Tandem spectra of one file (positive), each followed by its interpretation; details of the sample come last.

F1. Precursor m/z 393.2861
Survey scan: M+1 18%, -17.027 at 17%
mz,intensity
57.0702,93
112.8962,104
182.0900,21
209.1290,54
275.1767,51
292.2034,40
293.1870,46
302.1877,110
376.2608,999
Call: Precursor loses NH3 to 376.2608. [M+NH4]+ of C21H33N3O3; a weak lead is CC(C)(C)C(=O)Nc1cc(NC(=O)C(C)(C)C)cc(NC(=O)C(C)(C)C)c1 or something close to it. Class: Benzene and substituted derivatives. Elutes at 2.8 min. Collision energy 35.
Chance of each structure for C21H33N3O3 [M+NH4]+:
  CC(C)(C)C(=O)Nc1cc(NC(=O)C(C)(C)C)cc(NC(=O)C(C)(C)C)c1 0.36
  other 0.64

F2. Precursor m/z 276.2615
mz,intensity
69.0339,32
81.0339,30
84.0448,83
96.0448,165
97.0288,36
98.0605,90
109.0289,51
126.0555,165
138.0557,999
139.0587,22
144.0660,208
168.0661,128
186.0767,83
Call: Ion formula probably C16H35O3+. What was isolated is the M+1 isotope of that ion. The spectrum may be mixed. Elutes at 2.9 min. Collision energy 35.

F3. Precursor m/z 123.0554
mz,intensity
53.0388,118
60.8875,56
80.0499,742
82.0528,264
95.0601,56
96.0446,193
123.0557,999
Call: Precursor loses HNCO to 80.0499. [M+H]+ of C6H6N2O, probably Nicotinamide, NC(=O)c1cccnc1. Class: Pyridines and derivatives. The spectrum may be mixed. Elutes at 2.7 min. Collision energy 35.
Chance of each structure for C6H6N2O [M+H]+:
  Nicotinamide, NC(=O)c1cccnc1 0.85
  other 0.15

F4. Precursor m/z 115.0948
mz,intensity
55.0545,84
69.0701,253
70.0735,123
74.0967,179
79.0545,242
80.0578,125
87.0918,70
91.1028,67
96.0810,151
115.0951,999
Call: Precursor loses H2O + NH3 to 80.0578. Tentatively Caprolactam, OC1=NCCCCC1 (C6H11NO, [M+H]+). What was isolated is the M+1 isotope of that ion. The spectrum may be mixed. Elutes at 2.7 min. Collision energy 35.

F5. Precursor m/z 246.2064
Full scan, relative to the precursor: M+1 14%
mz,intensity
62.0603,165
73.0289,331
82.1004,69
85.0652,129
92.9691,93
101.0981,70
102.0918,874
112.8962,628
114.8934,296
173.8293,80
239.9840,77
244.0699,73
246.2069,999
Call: C13H28NO3+; most likely C13H27NO3 as [M+H]+. No structure assigned. This scan alone may not settle the call. Elutes at 2.8 min. Collision energy 35.
Chance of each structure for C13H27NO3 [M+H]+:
  CC1(C)CC(O)CC(C)(C)N1CCOCCO (in silico) 0.13
  CC(C)(O)CON1C(C)(C)CC(O)CC1(C)C 0.05
  CC1(C)CC(O)CC(C)(C)N1C(C)(O)CCO 0.04
  other 0.78

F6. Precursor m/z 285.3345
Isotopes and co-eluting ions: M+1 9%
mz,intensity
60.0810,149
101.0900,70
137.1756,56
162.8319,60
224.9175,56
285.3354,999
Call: Ion formula C19H42N+; adduct and structure open. What was isolated is the M+1 isotope of that ion. Elutes at 2.7 min. Collision energy 35.

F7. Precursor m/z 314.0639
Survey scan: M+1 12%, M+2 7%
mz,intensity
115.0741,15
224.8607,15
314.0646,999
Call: Ion formula C11H17KNO7+; adduct and structure open. This ion alone may not settle the call. Elutes at 2.9 min. Collision energy 35.

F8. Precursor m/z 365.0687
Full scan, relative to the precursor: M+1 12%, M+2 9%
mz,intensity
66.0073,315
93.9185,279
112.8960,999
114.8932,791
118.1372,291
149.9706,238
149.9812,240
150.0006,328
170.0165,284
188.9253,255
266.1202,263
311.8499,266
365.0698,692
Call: Reads as inorganic or metal-containing ion. Elutes at 2.8 min. Collision energy 35.

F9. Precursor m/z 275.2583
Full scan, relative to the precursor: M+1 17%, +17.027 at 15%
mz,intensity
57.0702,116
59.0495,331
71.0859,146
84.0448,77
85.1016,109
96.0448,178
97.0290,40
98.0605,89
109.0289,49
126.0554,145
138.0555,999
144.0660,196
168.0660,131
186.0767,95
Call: Peaks explained: 85.1016 C6H13+, 71.0859 C5H11+, 59.0495 C3H7O+, 57.0702 C4H9+. C16H35O3+; most likely C16H34O3 as [M+H]+. No structure assigned. Some main peaks are unassigned, so the spectrum may be mixed. Elutes at 2.9 min. Collision energy 35.

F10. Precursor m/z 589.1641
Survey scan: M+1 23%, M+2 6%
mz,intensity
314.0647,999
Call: Ion formula probably C22H34KN2O14+. This ion alone may not settle the call. Elutes at 2.9 min. Collision energy 35.

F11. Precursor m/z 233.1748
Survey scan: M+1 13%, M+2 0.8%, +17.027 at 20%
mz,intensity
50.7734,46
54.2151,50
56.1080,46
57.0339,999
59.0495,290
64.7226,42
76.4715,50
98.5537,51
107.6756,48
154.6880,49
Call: Main product ions: 59.0495 C3H7O+, 57.0339 C3H5O+. Ion formula C12H25O4+; adduct and structure open. Elutes at 2.8 min. Collision energy 35.

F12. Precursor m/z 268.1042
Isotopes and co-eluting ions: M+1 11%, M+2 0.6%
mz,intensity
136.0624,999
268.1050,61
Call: Precursor loses C5H8O4 to 136.0624. Ion formula C10H14N5O4+; adduct and structure open. This scan alone may not settle the call. Elutes at 2.8 min. Collision energy 35.
Chance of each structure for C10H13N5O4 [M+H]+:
  Adenosine, Nc1ncnc2c1ncn2C1OC(CO)C(O)C1O 0.31
  2-(hydroxymethyl)-5-(2-imino-1H-purin-9-yl)oxolane-3,4-diol, N=c1nc2c(c[nH]1)ncn2C1OC(CO)C(O)C1O 0.06
  other 0.63

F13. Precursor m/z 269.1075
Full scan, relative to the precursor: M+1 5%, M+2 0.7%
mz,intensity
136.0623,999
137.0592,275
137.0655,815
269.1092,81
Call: Precursor loses C5H8O4 to 137.0655. Ion formula C10H14N5O4+; adduct and structure open. What was isolated is the M+1 isotope of that ion. Elutes at 2.8 min. Collision energy 35.

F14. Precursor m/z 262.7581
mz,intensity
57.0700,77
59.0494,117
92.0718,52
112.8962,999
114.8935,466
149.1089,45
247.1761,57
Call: Fragments with one fitting formula: 59.0494 C3H7O+, 57.0700 C4H9+. No confident formula. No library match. Elutes at 2.7 min. Collision energy 35.

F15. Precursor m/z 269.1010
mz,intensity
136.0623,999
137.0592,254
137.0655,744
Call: Fragments with one fitting formula: 136.0623 C5H6N5+. No confident formula. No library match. The spectrum may be mixed. Elutes at 2.8 min. Collision energy 35.

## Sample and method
Organism or sample type: Vibrio cholerae
Acquired on: Thermo Fusion Orbitrap
Run details: strain: N16961 background; method: hilic pos; genotype: wild type; material: bacterial cells; sample source: Bacterial origin
Study: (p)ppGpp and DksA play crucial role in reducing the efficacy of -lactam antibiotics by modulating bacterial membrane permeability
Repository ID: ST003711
